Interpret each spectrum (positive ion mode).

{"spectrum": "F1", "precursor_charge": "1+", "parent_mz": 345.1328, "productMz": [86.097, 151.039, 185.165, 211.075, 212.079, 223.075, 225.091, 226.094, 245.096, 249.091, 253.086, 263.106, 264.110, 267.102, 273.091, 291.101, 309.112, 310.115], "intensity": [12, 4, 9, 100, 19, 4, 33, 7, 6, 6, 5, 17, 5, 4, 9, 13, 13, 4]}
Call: Mass differences fit 2 H2O to 309.112, 3 H2O to 291.101. Small ions: 86.097 C5H12N+. Retention time: 146 s.

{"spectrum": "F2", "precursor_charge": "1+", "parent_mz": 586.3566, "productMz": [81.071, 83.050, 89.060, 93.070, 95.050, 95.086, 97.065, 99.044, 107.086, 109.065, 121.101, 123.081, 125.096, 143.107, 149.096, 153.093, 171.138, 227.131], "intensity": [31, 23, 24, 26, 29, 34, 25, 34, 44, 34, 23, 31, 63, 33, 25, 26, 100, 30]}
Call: Small ions: 149.096 C10H13O+, 143.107 C8H15O2+, 125.096 C8H13O+, 121.101 C9H13+, 109.065 C7H9O+, 107.086 C8H11+, 99.044 C5H7O2+, 97.065 C6H9O+, 95.086 C7H11+, 95.050 C6H7O+, 93.070 C7H9+, 89.060 C4H9O2+, 83.050 C5H7O+, 81.071 C6H9+. Commonly read as 89.060 (polyethylene glycol unit), though other structures fit. Candidate ion formulas, none certain: C30H52NO10+ 0.39. Retention time: 260 s.

{"spectrum": "F3", "precursor_charge": "1+", "parent_mz": 211.0965, "productMz": [83.023, 93.071, 95.051, 99.045, 99.988, 105.034, 106.037, 107.087, 109.102, 117.999, 133.103, 135.082, 135.118, 149.060, 150.063, 153.093, 200.919, 211.098], "intensity": [3, 3, 9, 12, 6, 64, 10, 6, 3, 7, 7, 3, 3, 100, 12, 10, 17, 6], "ann": ["", "", "", "C5H7O2+", "", "C7H5O+", "", "", "", "", "", "", "", "C9H9O2+", "", "", "", "precursor"]}
Call: Tentatively 2-(2-Hydroxyethoxy)ethyl benzoate, O=C(OCCOCCO)c1ccccc1 (C11H14O4, [M+H]+). Estimated probability 0.54. Retention time: 540 s.
Structure candidates for C11H14O4 [M+H]+, most likely first: 2-(2-Hydroxyethoxy)ethyl benzoate, O=C(OCCOCCO)c1ccccc1: 0.54; none of these: 0.46

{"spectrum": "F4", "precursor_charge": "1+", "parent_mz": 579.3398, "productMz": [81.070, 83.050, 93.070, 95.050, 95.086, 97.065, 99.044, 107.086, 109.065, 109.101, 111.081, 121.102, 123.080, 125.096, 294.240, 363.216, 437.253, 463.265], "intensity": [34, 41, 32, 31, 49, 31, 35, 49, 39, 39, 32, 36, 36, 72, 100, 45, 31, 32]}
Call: Small ions: 125.096 C8H13O+, 121.102 C9H13+, 111.081 C7H11O+, 109.101 C8H13+, 109.065 C7H9O+, 107.086 C8H11+, 99.044 C5H7O2+, 97.065 C6H9O+, 95.086 C7H11+, 95.050 C6H7O+, 93.070 C7H9+, 83.050 C5H7O+, 81.070 C6H9+. Retention time: 275 s.

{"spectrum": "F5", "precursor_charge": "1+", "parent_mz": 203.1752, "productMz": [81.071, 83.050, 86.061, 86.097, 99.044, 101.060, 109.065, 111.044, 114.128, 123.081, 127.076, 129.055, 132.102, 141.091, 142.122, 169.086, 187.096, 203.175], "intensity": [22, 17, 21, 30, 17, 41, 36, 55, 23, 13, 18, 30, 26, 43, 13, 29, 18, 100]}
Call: Small ions: 132.102 C6H14NO2+, 114.128 C7H16N+, 101.060 C5H9O2+, 86.097 C5H12N+, 86.061 C4H8NO+. Commonly read as 86.097 (leucine or isoleucine immonium), though other structures fit. Candidate ion formulas, none certain: C10H23N2O2+ 0.29. Retention time: 48 s.

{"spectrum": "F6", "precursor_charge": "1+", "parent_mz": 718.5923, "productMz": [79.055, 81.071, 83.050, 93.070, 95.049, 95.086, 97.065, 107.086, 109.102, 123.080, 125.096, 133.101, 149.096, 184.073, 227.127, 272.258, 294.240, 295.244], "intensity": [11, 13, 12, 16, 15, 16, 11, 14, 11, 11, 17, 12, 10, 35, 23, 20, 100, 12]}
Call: Small ions: 133.101 C10H13+, 125.096 C8H13O+, 109.102 C8H13+, 107.086 C8H11+, 97.065 C6H9O+, 95.086 C7H11+, 95.049 C6H7O+, 93.070 C7H9+, 83.050 C5H7O+, 81.071 C6H9+, 79.055 C6H7+. Retention time: 274 s.

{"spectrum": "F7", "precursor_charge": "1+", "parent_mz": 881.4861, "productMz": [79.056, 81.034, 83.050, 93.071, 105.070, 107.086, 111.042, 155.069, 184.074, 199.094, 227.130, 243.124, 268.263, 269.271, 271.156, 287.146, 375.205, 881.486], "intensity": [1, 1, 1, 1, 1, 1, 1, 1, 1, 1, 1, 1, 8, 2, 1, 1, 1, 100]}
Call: Tentative composition C44H74NaO16+. This ion alone may not settle the call. Retention time: 291 s.

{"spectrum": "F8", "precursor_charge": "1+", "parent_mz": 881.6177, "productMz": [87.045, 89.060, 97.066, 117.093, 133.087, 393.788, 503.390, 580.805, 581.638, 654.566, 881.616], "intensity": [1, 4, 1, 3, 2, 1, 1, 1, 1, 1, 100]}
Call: The ion is C44H90NaO15+. This ion alone may not settle the call. Retention time: 358 s.

{"spectrum": "F9", "precursor_charge": "1+", "parent_mz": 875.5145, "productMz": [87.045, 89.060, 105.070, 106.074, 121.065, 131.071, 131.086, 133.086, 147.080, 149.096, 177.112, 225.127, 226.130, 251.143, 269.153, 363.310, 364.313, 373.216], "intensity": [14, 74, 100, 7, 11, 5, 9, 49, 15, 5, 11, 26, 4, 4, 6, 16, 4, 7], "ann": ["C4H7O2+", "C4H9O2+", "C8H9+", "", "C8H9O+", "C6H11O3+", "C10H11+", "C6H13O3+", "C10H11O+", "C10H13O+", "C8H17O4+", "C16H17O+", "", "", "C18H21O2+", "C20H43O5+", "", "C26H29O2+"]}
Call: Tentative composition C43H80KO15+. This ion alone may not settle the call. Estimated probability 0.71. Retention time: 319 s.

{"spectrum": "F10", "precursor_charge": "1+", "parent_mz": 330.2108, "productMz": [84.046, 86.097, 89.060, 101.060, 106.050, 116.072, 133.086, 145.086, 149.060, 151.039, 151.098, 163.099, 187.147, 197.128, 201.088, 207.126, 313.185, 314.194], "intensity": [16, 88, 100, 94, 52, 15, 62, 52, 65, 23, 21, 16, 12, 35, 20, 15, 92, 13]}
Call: Mass differences fit NH3 to 313.185. Small ions: 145.086 C7H13O3+, 133.086 C6H13O3+, 106.050 C3H8NO3+, 101.060 C5H9O2+, 89.060 C4H9O2+, 86.097 C5H12N+. Commonly read as 133.086 (polyethylene glycol unit), 89.060 (polyethylene glycol unit), 86.097 (leucine or isoleucine immonium), though other structures fit. Retention time: 78 s.

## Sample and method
Listed for the study as a whole: Homo sapiens, environmental samples
Instrument: Orbitrap (Q-Exactive)
Study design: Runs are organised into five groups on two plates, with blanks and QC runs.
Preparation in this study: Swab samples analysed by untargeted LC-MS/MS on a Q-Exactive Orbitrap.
This injection: material: swab
Repository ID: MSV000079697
